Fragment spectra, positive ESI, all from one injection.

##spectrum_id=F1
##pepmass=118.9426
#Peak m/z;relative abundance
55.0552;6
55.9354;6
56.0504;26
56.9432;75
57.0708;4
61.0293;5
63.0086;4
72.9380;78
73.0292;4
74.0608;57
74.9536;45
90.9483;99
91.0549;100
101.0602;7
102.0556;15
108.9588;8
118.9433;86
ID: Likely iron adduct ion: FeCH3O3+. Estimated probability 0.97. It comes off at 0.0 min.

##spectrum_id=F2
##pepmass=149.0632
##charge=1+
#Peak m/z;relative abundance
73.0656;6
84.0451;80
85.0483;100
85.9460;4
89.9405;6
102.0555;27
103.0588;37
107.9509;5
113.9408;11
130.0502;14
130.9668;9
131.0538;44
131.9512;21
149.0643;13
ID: The ion is C5H10NO4+. The selected precursor is its M+1 isotope peak. It comes off at 0.0 min.

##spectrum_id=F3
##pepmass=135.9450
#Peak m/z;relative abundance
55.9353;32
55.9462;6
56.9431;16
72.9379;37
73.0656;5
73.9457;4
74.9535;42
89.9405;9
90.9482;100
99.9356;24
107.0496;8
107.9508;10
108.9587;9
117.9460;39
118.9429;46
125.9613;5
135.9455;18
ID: Reads as inorganic or metal-containing ion. Estimated probability 0.80. It comes off at 0.0 min.

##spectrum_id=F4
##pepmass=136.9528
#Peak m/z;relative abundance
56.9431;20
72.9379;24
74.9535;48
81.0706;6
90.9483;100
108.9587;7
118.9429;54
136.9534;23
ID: Reads as inorganic or metal-containing ion. Estimated probability 0.80. It comes off at 0.0 min.

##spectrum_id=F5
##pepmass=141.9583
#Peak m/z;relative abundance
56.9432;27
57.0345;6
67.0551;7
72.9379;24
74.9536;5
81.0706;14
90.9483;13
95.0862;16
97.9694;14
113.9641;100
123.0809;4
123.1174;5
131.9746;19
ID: Likely iron adduct ion: FeC3H4NO2+. Estimated probability 0.97. It comes off at 0.0 min.

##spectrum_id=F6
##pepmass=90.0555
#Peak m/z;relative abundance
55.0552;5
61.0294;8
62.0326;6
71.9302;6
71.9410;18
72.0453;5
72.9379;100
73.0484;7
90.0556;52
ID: The ion is C3H8NO2+. May be an in-source fragment. Much of the strong signal is not assigned to this ion. It comes off at 0.0 min.

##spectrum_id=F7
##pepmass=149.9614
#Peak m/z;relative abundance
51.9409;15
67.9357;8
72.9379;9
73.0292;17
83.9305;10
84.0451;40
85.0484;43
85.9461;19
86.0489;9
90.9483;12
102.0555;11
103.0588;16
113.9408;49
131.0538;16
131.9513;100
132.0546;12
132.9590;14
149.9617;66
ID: Reads as inorganic or metal-containing ion. This scan alone may not settle the call. Estimated probability 0.78. It comes off at 0.0 min.

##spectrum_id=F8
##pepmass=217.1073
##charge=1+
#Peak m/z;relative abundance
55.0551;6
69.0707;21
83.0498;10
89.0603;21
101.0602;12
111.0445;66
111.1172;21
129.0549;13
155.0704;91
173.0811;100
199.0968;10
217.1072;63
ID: [M+H]+ of C10H16O5; best candidate, uncertain: Lactone G (AA-DEG), O=C1CCCCC(=O)OCCOCCO1. Estimated probability 0.66. It comes off at 0.0 min.
Assigned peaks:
  217.1072 C10H17O5+ (precursor)
  199.0968 C10H15O4+ (loss of H2O)
  173.0811 C8H13O4+ (loss of C2H4O)
  155.0704 C8H11O3+ (loss of C2H6O2)
  129.0549 C6H9O3+ (loss of C4H8O2)
  111.1172 C8H15+
  111.0445 C6H7O2+
  101.0602 C5H9O2+
  89.0603 C4H9O2+
  83.0498 C5H7O+
  69.0707 C5H9+
  55.0551 C4H7+
Chance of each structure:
  Lactone G (AA-DEG), O=C1CCCCC(=O)OCCOCCO1 as [M+H]+: 0.66
  bis(2-hydroxyethyl) hexanedioate, O=C(CCCCC(=O)OCCO)OCCO as [M+H-H2O]+: 0.07
  6-[2-(2-hydroxyethoxy)ethoxy]-6-oxohexanoic acid, O=C(O)CCCCC(=O)OCCOCCO as [M+H-H2O]+: 0.06
  none of these: 0.21

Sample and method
Organism or sample type: Mus musculus
Mass spectrometer: Q-Exactive
Study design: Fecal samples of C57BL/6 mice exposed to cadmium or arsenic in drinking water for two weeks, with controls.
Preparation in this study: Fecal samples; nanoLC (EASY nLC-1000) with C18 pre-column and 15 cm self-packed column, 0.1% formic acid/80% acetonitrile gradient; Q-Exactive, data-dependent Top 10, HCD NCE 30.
Sample metadata: time: 2 weeks exposure; medium: drinking water; method: nanoLC Q-Exactive positive DDA; strain: C57BL/6; material: feces
Study: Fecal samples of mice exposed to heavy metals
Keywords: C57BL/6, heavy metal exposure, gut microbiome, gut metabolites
